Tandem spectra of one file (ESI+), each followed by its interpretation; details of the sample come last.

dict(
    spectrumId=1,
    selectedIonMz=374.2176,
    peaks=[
    (86.0964,2),
    (93.0699,13,"C7H9+"),
    (95.0855,3),
    (111.0804,2),
    (144.1018,11,"C7H14NO2+"),
    (162.1123,2),
    (236.1492,82,"C10H22NO5+ (loss of C8H10O2)"),
    (338.1974,3),
    (356.1574,2),
    (356.2072,29,"C18H30NO6+ (loss of H2O)"),
    (374.2170,100,"precursor")
]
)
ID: A weak lead: LDGTS 8:2;O, C18H31NO7, [M+H]+. It comes off at 220 s.

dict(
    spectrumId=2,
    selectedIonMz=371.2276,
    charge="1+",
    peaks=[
    (83.0492,2),
    (86.0965,4),
    (87.0441,5,"C4H7O2+"),
    (89.0598,100,"C4H9O2+ (piece *CCOCCO)"),
    (95.0491,2),
    (97.0649,2),
    (113.0597,3),
    (116.0705,2),
    (133.0859,48),
    (143.0705,4),
    (145.0859,7),
    (177.1122,20,"C8H17O4+ (piece *CCOCCOCCOCCO)"),
    (353.1182,2),
    (371.2227,2)
]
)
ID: [M+H]+ of C16H34O9, probably Octaethylene glycol, OCCOCCOCCOCCOCCOCCOCCOCCO. Likely class: Organooxygen compounds. It comes off at 217 s.
Ranked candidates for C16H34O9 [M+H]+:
  0.89 Octaethylene glycol, OCCOCCOCCOCCOCCOCCOCCOCCO
  0.11 none of these

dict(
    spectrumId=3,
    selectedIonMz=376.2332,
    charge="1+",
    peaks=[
    (81.0700,3),
    (95.0855,8,"C7H11+"),
    (123.0803,3),
    (144.1019,14,"C7H14NO2+"),
    (162.1124,2),
    (236.1493,94,"C10H22NO5+ (loss of C8H12O2)"),
    (340.2119,10,"C18H30NO5+ (loss of 2 H2O)"),
    (358.2224,53,"C18H32NO6+ (loss of H2O)"),
    (376.2345,100,"precursor")
]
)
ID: A weak lead: LDGTS 8:1;O, C18H33NO7, [M+H]+. It comes off at 219 s.

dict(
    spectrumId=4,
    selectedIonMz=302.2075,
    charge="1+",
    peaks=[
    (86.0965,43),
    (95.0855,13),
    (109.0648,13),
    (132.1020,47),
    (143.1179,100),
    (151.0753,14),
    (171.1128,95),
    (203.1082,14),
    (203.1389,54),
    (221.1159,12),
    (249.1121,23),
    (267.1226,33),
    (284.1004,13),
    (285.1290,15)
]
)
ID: Low-mass fragments fit 171.1128 C8H15N2O2+, 143.1179 C7H15N2O+, 132.1020 C6H14NO2+, 109.0648 C7H9O+, 95.0855 C7H11+, 86.0965 C5H12N+. Commonly read as 86.0965 (leucine or isoleucine immonium), though other structures fit. Ranked ion formulas (unconfirmed): C14H28N3O4+ (score 0.25, explains 67%). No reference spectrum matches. It comes off at 222 s.

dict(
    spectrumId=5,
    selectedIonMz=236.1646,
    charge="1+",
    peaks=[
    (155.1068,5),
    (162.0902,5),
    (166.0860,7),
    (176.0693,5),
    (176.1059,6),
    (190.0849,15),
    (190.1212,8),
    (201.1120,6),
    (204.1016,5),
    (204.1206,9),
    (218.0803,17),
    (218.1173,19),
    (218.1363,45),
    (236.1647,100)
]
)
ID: Ion formula probably C14H22NO2+. It comes off at 220 s.

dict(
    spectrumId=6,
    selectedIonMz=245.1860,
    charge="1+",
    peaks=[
    (84.0809,2),
    (86.0965,100,"C5H12N+ (loss of C7H13NO3)"),
    (132.1018,2),
    (184.0995,2),
    (199.1231,3),
    (201.1385,4),
    (227.1179,15),
    (245.1853,6,"precursor")
]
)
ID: Tentatively Leucylleucine, CC(C)CC(N)C(=O)NC(CC(C)C)C(=O)O or a related isomer (C12H24N2O3, [M+H]+). Likely class: Carboxylic acids and derivatives. It comes off at 217 s.
Ranked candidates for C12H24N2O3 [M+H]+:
  0.54 Leucylleucine, CC(C)CC(N)C(=O)NC(CC(C)C)C(=O)O
  0.05 H-Leu-Ile-OH, CCC(C)C(NC(=O)C(N)CC(C)C)C(=O)O
  0.04 H-Ile-Leu-OH, CCC(C)C(N)C(=O)NC(CC(C)C)C(=O)O
  0.03 Isoleucylisoleucine, CCC(C)C(N)C(=O)NC(C(=O)O)C(C)CC
  0.34 none of these

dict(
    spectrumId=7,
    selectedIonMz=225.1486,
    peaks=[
    (99.0440,100,"C5H7O2+ (loss of C8H14O)"),
    (107.0855,36,"C8H11+ (loss of C5H10O3)"),
    (109.0648,32,"C7H9O+ (loss of C6H12O2)"),
    (121.1011,19),
    (123.0804,28),
    (123.1167,12,"C9H15+ (loss of C4H6O3)"),
    (140.1433,17),
    (149.0961,28,"C10H13O+ (loss of C3H8O2)"),
    (154.1590,48),
    (165.1273,14,"C11H17O+ (loss of C2H4O2)"),
    (167.1066,41,"C10H15O2+ (loss of C3H6O)"),
    (179.1055,11),
    (181.0759,77),
    (183.1378,42,"C11H19O2+ (loss of C2H2O)")
]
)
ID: Likely formula C13H20O3 ([M+H]+, ion C13H21O3+). It comes off at 221 s.

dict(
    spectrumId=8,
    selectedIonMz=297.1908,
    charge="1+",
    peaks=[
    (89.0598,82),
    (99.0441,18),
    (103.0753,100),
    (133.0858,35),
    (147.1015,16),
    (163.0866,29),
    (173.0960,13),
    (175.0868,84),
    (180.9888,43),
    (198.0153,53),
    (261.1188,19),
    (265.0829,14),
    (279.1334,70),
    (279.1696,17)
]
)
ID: Low-mass fragments fit 147.1015 C7H15O3+, 103.0753 C5H11O2+, 89.0598 C4H9O2+. Commonly read as 89.0598 (polyethylene glycol unit), though other structures fit. Formula: undetermined. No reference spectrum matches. It comes off at 221 s.

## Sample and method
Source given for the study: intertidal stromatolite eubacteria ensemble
Mass spectrometer: Q Exactive
Material: pool water (dissolved organic matter)
Extract: methanol (100%)
Method: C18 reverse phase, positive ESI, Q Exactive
Site: S7
Setting: stromatolite barrage pool
Study: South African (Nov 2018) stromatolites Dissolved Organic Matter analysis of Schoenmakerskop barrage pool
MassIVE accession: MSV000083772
